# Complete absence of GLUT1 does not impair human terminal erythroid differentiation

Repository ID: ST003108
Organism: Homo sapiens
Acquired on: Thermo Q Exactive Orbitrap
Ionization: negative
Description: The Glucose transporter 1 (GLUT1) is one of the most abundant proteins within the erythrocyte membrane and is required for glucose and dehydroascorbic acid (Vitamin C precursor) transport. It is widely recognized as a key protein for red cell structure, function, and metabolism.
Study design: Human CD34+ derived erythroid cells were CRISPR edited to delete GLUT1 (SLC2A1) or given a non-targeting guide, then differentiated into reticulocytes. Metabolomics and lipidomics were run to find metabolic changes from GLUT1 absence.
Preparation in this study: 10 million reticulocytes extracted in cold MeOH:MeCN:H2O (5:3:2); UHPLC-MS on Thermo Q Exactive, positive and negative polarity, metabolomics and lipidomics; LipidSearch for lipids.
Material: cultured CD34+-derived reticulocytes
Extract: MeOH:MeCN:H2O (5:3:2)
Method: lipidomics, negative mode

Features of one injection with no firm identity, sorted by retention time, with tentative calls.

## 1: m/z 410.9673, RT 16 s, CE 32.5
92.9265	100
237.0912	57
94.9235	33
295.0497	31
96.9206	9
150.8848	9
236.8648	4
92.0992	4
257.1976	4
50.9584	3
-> Reads as inorganic or metal-containing ion.

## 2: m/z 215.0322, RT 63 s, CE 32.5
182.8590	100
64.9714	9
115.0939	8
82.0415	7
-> Reads as inorganic or metal-containing ion.

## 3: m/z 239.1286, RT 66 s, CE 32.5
195.1383	100	C12H19O2- loss of CO2
223.0279	69
59.0124	33
154.0624	29	C8H10O3-•
167.1431	13	C11H19O- loss of C2O3
221.0656	5
239.1280	5	C13H19O4- (precursor)
91.0201	5
220.1915	5
216.0593	4
61.9869	4
-> Likely formula C13H20O4 ([M-H]-, ion C13H19O4-). A better scan would help confirm this.
Possible structures for C13H20O4 [M-H]- (probability): CC(C)CC(=O)C1=C(O)C(CC(C)C)OC1=O 18% | other 82%
